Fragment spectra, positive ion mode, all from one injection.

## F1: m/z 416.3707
over 40%: 297.276 [C19H37O2+]. 10 to 40%: 298.279. up to 10%: 416.366.
ID: Best ion formula, uncertain: C24H50NO4+. Estimated probability 0.75. Elutes at 8.5 min.
Candidates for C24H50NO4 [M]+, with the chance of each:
  CCCCCCCCCCCCCCCCC(=O)OCC[N+](C)(CCO)CCO (in silico) 0.11
  something else 0.89

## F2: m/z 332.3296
over 40%: 240.267 [C16H34N+]; 332.329 [C23H42N+ (precursor)]. 10 to 40%: 91.055 [C7H7+]; 241.270.
ID: [M]+ of C23H42N; a weak lead is dodecyl-[(4-ethylphenyl)methyl]-dimethylazanium, CCCCCCCCCCCC[N+](C)(C)Cc1ccc(CC)cc1 or something close to it. This scan alone may not settle the call. Estimated probability 0.54. Elutes at 8.5 min.
Candidates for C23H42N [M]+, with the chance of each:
  dodecyl-[(4-ethylphenyl)methyl]-dimethylazanium, CCCCCCCCCCCC[N+](C)(C)Cc1ccc(CC)cc1 0.54
  something else 0.46

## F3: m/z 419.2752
over 40%: 419.275 [C23H40NaO5+ (precursor)]. 10 to 40%: 297.276 [C19H37O2+]; 298.279. up to 10%: 171.063 [C6H12NaO4+]; 293.136 [C14H22NaO5+]; 294.149; 299.282; 333.168 [C17H26NaO5+]; 417.375.
ID: Best ion formula, uncertain: C23H40NaO5+. Another ion of the same compound would help confirm this. Estimated probability 0.75. Elutes at 8.6 min.

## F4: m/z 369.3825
over 40%: 324.325 [C21H42NO+]. 10 to 40%: 325.328; 369.381 [C23H49N2O+ (precursor)]. up to 10%: 326.332.
ID: [M+H]+ of C23H48N2O; probably Stearamidopropyl dimethylamine, CCCCCCCCCCCCCCCCCC(=O)NCCCN(C)C or a near isomer. Class: Fatty Acyls. Estimated probability 0.80. Elutes at 8.7 min.
Candidates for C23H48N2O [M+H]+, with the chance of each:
  Stearamidopropyl dimethylamine, CCCCCCCCCCCCCCCCCC(=O)NCCCN(C)C 0.80
  something else 0.20

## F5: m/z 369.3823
over 40%: 324.325 [C21H42NO+]. 10 to 40%: 325.328; 369.383 [C23H49N2O+ (precursor)].
ID: [M+H]+ of C23H48N2O; probably Stearamidopropyl dimethylamine, CCCCCCCCCCCCCCCCCC(=O)NCCCN(C)C or a near isomer. Class: Fatty Acyls. Estimated probability 0.80. Elutes at 8.7 min.
Candidates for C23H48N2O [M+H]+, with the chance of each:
  Stearamidopropyl dimethylamine, CCCCCCCCCCCCCCCCCC(=O)NCCCN(C)C 0.80
  something else 0.20

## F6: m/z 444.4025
over 40%: 311.293 [C20H39O2+]. 10 to 40%: 312.296; 444.401 [C26H54NO4+ (precursor)]. up to 10%: 313.296.
ID: Best ion formula, uncertain: C26H54NO4+. Estimated probability 0.68. Elutes at 9.5 min.
Candidates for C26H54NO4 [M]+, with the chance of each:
  CCCCCCCCCCCCCCCCCC(=O)OCC[N+](C)(C)CCOCCO (in silico) 0.11
  something else 0.89

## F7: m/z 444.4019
over 40%: 311.293 [C20H39O2+]. 10 to 40%: 312.296. up to 10%: 313.302; 444.401 [C26H54NO4+ (precursor)].
ID: Best ion formula, uncertain: C26H54NO4+. Estimated probability 0.68. Elutes at 9.5 min.
Candidates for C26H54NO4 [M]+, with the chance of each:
  CCCCCCCCCCCCCCCCCC(=O)OCC[N+](C)(C)CCOCCO (in silico) 0.11
  something else 0.89

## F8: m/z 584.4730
over 40%: 133.086 [C6H13O3+]; 177.112 [C8H17O4+]; 567.445 [C30H63O9+]. 10 to 40%: 117.092 [C6H13O2+]; 197.226 [C14H29+]; 221.137 [C10H21O5+]; 241.251 [C16H33O+]; 283.176 [C12H27O7+]; 285.277 [C18H37O2+]; 327.195; 329.306; 371.226 [C16H35O9+]; 479.394 [C26H55O7+]; 523.414; 568.448. up to 10%: 113.130; 127.146; 175.093; 178.117; 195.118 [C15H15+]; 198.225; 215.128 [C11H19O4+]; 223.153 [C10H23O5+]; 265.166 [C12H25O6+]; 286.286; 309.193 [C14H29O7+]; 480.398; 569.455.
ID: [M+NH4]+ of C30H62O9; a weak lead is CCCCCCCCCCCCCCOCCOCCOCCOCCOCCOCCOCCOCCO or something close to it. Class: Organooxygen compounds. Estimated probability 0.51. Elutes at 9.6 min.
Candidates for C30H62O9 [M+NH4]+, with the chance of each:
  CCCCCCCCCCCCCCOCCOCCOCCOCCOCCOCCOCCOCCO 0.51
  something else 0.49

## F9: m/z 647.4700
over 40%: 647.469 [C33H68NaO10+ (precursor)]. up to 10%: 166.088; 177.111 [C8H17O4+]; 311.291 [C20H39O2+].
ID: C33H68NaO10+; most likely C33H68O10 as [M+Na]+. No structure assigned. This scan alone may not settle the call. Estimated probability 0.72. Elutes at 10.0 min.
Candidates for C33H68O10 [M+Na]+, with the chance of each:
  CCCCCCCCCCCCCCCOCCOCCOCCOCCOCCOCCOCCOCCOCCO 0.17
  CCCCCCCCCCCCOCC(C)OCC(C)OCC(C)OCCOCCOCCOCCOCCOCCO 0.07
  CCCCCCCCCCCCCOCCOCCOCCOCCOCCOCCOCCOCCOCCOCC 0.06
  something else 0.70

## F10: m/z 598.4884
over 40%: 133.086; 177.112. 10 to 40%: 117.092 [C6H13O2+]; 211.241 [C15H31+]; 221.136; 299.291; 371.224 [C16H35O9+]; 581.459 [C31H65O9+]. up to 10%: 111.115; 127.149 [C9H19+]; 134.088; 141.160; 169.198; 212.245; 255.264; 265.162 [C12H25O6+]; 283.181; 283.255; 300.295; 309.191 [C14H29O7+]; 311.287; 327.201 [C14H31O8+]; 343.320; 372.233; 373.227; 582.455 [C30H64NO9+]; 598.482 [C31H68NO9+ (precursor)].
ID: [M+NH4]+ of C31H64O9; a weak lead is CCCCCCCCCCCCCCCOCCOCCOCCOCCOCCOCCOCCOCCO or something close to it. Class: Organooxygen compounds. Estimated probability 0.51. Elutes at 10.1 min.
Candidates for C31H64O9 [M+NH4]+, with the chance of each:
  CCCCCCCCCCCCCCCOCCOCCOCCOCCOCCOCCOCCOCCO 0.41
  something else 0.59

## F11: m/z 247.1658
over 40%: 124.088 [C6H10N3+]. 10 to 40%: 148.087 [C8H10N3+]; 165.113 [C8H13N4+]. up to 10%: 107.060 [C6H7N2+]; 125.090; 149.090; 189.111 [C10H13N4+].
ID: Best ion formula, uncertain: C12H19N6+. Estimated probability 0.74. Elutes at 14.2 min.

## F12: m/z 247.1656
over 40%: 124.087 [C6H10N3+]. 10 to 40%: 125.089; 148.086 [C8H10N3+]; 165.112 [C8H13N4+]. up to 10%: 107.060 [C6H7N2+]; 149.088.
ID: Best ion formula, uncertain: C12H19N6+. Estimated probability 0.74. Elutes at 14.3 min.

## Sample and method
Species named by the depositors: Homo sapiens
MS platform: maXis
Material: child mattress dust
Health: asthma
Study: Mattress Dust
MassIVE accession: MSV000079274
